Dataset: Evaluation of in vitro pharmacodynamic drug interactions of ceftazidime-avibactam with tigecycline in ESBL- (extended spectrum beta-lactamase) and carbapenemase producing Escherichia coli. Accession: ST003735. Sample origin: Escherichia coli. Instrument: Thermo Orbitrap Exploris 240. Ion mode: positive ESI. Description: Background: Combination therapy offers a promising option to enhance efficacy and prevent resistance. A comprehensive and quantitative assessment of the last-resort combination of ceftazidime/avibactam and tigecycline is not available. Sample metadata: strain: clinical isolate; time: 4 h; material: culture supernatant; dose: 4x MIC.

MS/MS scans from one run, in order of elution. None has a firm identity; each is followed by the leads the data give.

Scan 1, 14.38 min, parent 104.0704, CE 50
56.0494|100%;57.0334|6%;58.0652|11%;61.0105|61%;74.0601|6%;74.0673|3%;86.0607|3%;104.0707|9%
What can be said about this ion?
Ion C4H10NO2+, likely [M+H]+ of C4H9NO2; structure open.
Chance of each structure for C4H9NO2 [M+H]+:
- (3-aminooxetan-3-yl)methanol, NC1(CO)COC1 (0.11)
- not listed (0.89)
Peak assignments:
- 56.0494 = C3H6N+ (CH4O2 lost)
- 57.0334 = C3H5O+ (CH5NO lost)
- 58.0652 = C3H8N+ (CH2O2 lost)
- 74.0601 = C3H8NO+ (CH2O lost)
- 104.0707 = C4H10NO2+ (precursor)

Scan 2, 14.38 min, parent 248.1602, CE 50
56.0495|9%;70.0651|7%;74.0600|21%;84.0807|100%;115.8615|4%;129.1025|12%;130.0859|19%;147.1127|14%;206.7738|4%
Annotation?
[M+H]+ of C10H21N3O4; probably Thr-Lys, CC(O)C(N)C(=O)NC(CCCCN)C(=O)O or a near isomer.
Chance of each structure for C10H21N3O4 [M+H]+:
- Thr-Lys, CC(O)C(N)C(=O)NC(CCCCN)C(=O)O (0.73)
- not listed (0.27)
Peak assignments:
- 56.0495 = C3H6N+
- 70.0651 = C4H8N+
- 74.0600 = C3H8NO+
- 84.0807 = C5H10N+
- 129.1025 = C6H13N2O+
- 130.0859 = C6H12NO2+
- 147.1127 = C6H15N2O2+

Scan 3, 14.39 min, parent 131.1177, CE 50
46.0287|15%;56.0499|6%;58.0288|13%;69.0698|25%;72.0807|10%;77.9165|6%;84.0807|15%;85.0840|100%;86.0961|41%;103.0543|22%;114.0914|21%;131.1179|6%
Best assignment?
The ion is C6H15N2O+. Likely class: Carboxylic acids and derivatives.
Peak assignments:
- 46.0287 = CH4NO+ (C5H11N lost)
- 56.0499 = C3H6N+ (C3H9NO lost)
- 58.0288 = C2H4NO+ (C4H11N lost)
- 69.0698 = C5H9+ (CH6N2O lost)
- 72.0807 = C4H10N+ (C2H5NO lost)
- 84.0807 = C5H10N+ (CH5NO lost)
- 86.0961 = C5H12N+ (CH3NO lost)
- 114.0914 = C6H12NO+ (NH3 lost)
- 131.1179 = C6H15N2O+ (precursor)

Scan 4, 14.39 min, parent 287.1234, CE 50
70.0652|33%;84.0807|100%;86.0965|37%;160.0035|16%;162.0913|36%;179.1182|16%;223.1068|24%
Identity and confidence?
The ion is C12H19N2O6+. This scan alone may not settle the call.
Chance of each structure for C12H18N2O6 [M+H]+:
- NC(CCCCn1c(CO)cc(O)c1C(=O)O)C(=O)O (in silico) (0.10)
- not listed (0.90)
Peak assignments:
- 70.0652 = C4H8N+
- 84.0807 = C5H10N+
- 86.0965 = C5H12N+
- 162.0913 = C10H12NO+
- 179.1182 = C10H15N2O+
- 223.1068 = C11H15N2O3+ (CH2O2 + H2O lost)

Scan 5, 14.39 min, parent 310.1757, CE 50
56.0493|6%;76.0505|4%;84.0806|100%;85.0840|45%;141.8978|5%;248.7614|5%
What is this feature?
[M+H]+ of C15H23N3O4; a weak lead is H-Lys-Tyr-OH, NCCCCC(N)C(=O)NC(Cc1ccc(O)cc1)C(=O)O or something close to it. Likely class: Carboxylic acids and derivatives.
Chance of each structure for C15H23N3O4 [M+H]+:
- H-Lys-Tyr-OH, NCCCCC(N)C(=O)NC(Cc1ccc(O)cc1)C(=O)O (0.30)
- tyrosyllysine, NCCCCC(NC(=O)C(N)Cc1ccc(O)cc1)C(=O)O (0.07)
- not listed (0.63)
Peak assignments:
- 56.0493 = C3H6N+
- 84.0806 = C5H10N+

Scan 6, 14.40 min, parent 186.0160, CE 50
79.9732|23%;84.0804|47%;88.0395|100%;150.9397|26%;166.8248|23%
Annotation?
The ion is C3H9NO6P+.

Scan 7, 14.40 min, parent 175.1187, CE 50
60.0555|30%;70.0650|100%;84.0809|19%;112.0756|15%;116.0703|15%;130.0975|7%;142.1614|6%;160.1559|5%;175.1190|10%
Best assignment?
[M+H]+ of C6H14N4O2, probably Arginine, NC(N)=NCCCC(N)C(=O)O.
Chance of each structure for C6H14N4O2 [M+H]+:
- Arginine, NC(N)=NCCCC(N)C(=O)O (0.81)
- not listed (0.19)
Peak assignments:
- 70.0650 = C4H8N+
- 84.0809 = C5H10N+ (CH5N3O2 lost)
- 116.0703 = C5H10NO2+ (CH5N3 lost)
- 130.0975 = C5H12N3O+ (CH3NO lost)
- 175.1190 = C6H15N4O2+ (precursor)

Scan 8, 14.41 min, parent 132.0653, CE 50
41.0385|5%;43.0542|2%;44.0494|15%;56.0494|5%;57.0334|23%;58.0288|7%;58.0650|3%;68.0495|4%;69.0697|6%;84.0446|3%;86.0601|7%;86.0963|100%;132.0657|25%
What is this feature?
The ion is C5H10NO3+. Some main peaks are unassigned, so the spectrum may be mixed. The spectrum may be mixed.

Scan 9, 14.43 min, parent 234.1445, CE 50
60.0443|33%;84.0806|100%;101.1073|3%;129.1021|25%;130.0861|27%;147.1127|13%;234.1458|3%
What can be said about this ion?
[M+H]+ of C9H19N3O4; probably Seryl-lysine, NCCCCC(NC(=O)C(N)CO)C(=O)O or a near isomer. Likely class: Carboxylic acids and derivatives.
Chance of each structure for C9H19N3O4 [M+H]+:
- Seryl-lysine, NCCCCC(NC(=O)C(N)CO)C(=O)O (0.78)
- not listed (0.22)
Peak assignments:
- 60.0443 = C2H6NO+
- 84.0806 = C5H10N+
- 129.1021 = C6H13N2O+
- 130.0861 = C6H12NO2+
- 147.1127 = C6H15N2O2+ (C3H5NO2 lost)
- 234.1458 = C9H20N3O4+ (precursor)

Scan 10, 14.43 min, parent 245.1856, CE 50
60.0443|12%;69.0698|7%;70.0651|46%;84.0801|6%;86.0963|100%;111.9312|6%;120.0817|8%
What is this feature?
[M+H]+ of C12H24N2O3; a weak lead is H-Leu-Ile-OH, CCC(C)C(NC(=O)C(N)CC(C)C)C(=O)O or something close to it.
Peak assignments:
- 60.0443 = C2H6NO+
- 69.0698 = C5H9+
- 70.0651 = C4H8N+
- 84.0801 = C5H10N+
- 86.0963 = C5H12N+

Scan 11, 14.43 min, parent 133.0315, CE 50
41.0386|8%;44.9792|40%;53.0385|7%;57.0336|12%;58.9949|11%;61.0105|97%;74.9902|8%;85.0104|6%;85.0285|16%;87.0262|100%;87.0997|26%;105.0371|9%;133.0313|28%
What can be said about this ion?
Ion C5H9O2S+, likely [M+H]+ of C5H8O2S; structure open. The spectrum may be mixed.
Chance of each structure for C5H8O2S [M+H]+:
- 3-methylsulfanyloxolan-2-one, CSC1CCOC1=O (0.19)
- not listed (0.81)
Peak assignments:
- 41.0386 = C3H5+ (C2H4O2S lost)
- 44.9792 = CHS+ (C4H8O2 lost)
- 53.0385 = C4H5+ (CH4O2S lost)
- 57.0336 = C3H5O+ (C2H4OS lost)
- 58.9949 = C2H3S+ (C3H6O2 lost)
- 61.0105 = C2H5S+ (C3H4O2 lost)
- 74.9902 = C2H3OS+ (C3H6O lost)
- 85.0104 = C4H5S+ (CH4O2 lost)
- 85.0285 = C4H5O2+ (CH4S lost)
- 87.0262 = C4H7S+ (CH2O2 lost)
- 105.0371 = C4H9OS+ (CO lost)
- 133.0313 = C5H9O2S+ (precursor)

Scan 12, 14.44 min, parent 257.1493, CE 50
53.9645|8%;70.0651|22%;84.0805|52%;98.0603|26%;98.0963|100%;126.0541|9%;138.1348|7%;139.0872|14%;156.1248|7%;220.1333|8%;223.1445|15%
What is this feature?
Ion C12H21N2O4+, likely [M+H]+ of C12H20N2O4; structure open. Likely class: Carboxylic acids and derivatives. The spectrum may be mixed.
Chance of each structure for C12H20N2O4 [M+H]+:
- CCC(C)C(NC(=O)CN1CCCC1=O)C(=O)O (0.10)
- CC(C)CC(NC(=O)C1CCCN1C=O)C(=O)O (in silico) (0.06)
- CCC(C)C(NC(=O)C1CCCN1C=O)C(=O)O (in silico) (0.05)
- CC(C)CC(NC(=O)CN1CCCC1=O)C(=O)O (0.03)
- not listed (0.76)
Peak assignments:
- 70.0651 = C4H8N+
- 84.0805 = C5H10N+
- 98.0603 = C5H8NO+
- 98.0963 = C6H12N+
- 126.0541 = C6H8NO2+
- 139.0872 = C7H11N2O+

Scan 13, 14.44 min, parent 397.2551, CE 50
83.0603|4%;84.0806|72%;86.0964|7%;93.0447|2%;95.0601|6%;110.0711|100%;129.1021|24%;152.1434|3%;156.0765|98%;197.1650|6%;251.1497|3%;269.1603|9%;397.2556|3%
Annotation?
[M+H]+ of C18H32N6O4; a weak lead is CC(C)CC(NC(=O)C(Cc1cnc[nH]1)NC(=O)C(N)CCCCN)C(=O)O or something close to it. Likely class: Polypeptides.
Peak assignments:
- 84.0806 = C5H10N+
- 86.0964 = C5H12N+
- 95.0601 = C5H7N2+
- 110.0711 = C5H8N3+
- 129.1021 = C6H13N2O+
- 156.0765 = C6H10N3O2+
- 197.1650 = C11H21N2O+
- 269.1603 = C12H21N4O3+
- 397.2556 = C18H33N6O4+ (precursor)

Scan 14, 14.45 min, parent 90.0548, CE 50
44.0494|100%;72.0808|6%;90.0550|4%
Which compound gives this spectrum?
Tentatively Alanine, CC(N)C(=O)O (C3H7NO2, [M+H]+). Likely class: Carboxylic acids and derivatives.
Chance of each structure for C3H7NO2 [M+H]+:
- Alanine, CC(N)C(=O)O (0.51)
- Sarcosine, CNCC(=O)O (0.13)
- not listed (0.36)
Peak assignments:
- 44.0494 = C2H6N+ (CH2O2 lost)
- 90.0550 = C3H8NO2+ (precursor)

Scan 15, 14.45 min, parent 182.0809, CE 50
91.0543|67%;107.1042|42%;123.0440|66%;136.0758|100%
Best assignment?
Ion C9H12NO3+, likely [M+H]+ of C9H11NO3; structure open.
Chance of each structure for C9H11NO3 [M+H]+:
- Tyrosine, NC(Cc1ccc(O)cc1)C(=O)O (0.37)
- 3-Hydroxyphenylalanine, NC(Cc1cccc(O)c1)C(=O)O (0.13)
- o-Tyrosine, NC(Cc1ccccc1O)C(=O)O (0.03)
- not listed (0.47)
Peak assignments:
- 91.0543 = C7H7+ (C2H5NO3 lost)
- 123.0440 = C7H7O2+ (C2H5NO lost)
- 136.0758 = C8H10NO+ (CH2O2 lost)

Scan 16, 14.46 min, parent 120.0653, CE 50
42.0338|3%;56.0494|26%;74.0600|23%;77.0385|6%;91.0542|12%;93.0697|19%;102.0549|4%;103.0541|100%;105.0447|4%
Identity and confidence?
The ion is C4H10NO3+.

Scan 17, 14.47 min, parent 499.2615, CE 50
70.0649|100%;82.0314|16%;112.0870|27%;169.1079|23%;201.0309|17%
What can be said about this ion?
The ion is C20H35N8O7+. This scan alone may not settle the call.
Peak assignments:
- 70.0649 = C4H8N+
- 112.0870 = C5H10N3+
- 169.1079 = C7H13N4O+

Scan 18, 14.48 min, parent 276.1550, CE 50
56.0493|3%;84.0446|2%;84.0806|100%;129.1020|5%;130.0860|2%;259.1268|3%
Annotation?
[M+H]+ of C11H21N3O5; a weak lead is lysylglutamic acid, NCCCCC(N)C(=O)NC(CCC(=O)O)C(=O)O or something close to it. Likely class: Carboxylic acids and derivatives.
Chance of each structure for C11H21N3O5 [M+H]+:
- lysylglutamic acid, NCCCCC(N)C(=O)NC(CCC(=O)O)C(=O)O (0.54)
- gamma-Glutamyllysine, NCCCCC(NC(=O)CCC(N)C(=O)O)C(=O)O (0.03)
- not listed (0.43)
Peak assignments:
- 84.0806 = C5H10N+
- 129.1020 = C6H13N2O+

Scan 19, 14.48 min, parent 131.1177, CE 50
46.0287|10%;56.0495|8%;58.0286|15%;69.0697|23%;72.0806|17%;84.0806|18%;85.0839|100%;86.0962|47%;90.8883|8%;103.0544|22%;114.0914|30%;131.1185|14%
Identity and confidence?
The ion is C6H15N2O+.
Peak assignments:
- 46.0287 = CH4NO+ (C5H11N lost)
- 56.0495 = C3H6N+ (C3H9NO lost)
- 58.0286 = C2H4NO+ (C4H11N lost)
- 69.0697 = C5H9+ (CH6N2O lost)
- 72.0806 = C4H10N+ (C2H5NO lost)
- 84.0806 = C5H10N+ (CH5NO lost)
- 86.0962 = C5H12N+ (CH3NO lost)
- 114.0914 = C6H12NO+ (NH3 lost)
- 131.1185 = C6H15N2O+ (precursor)
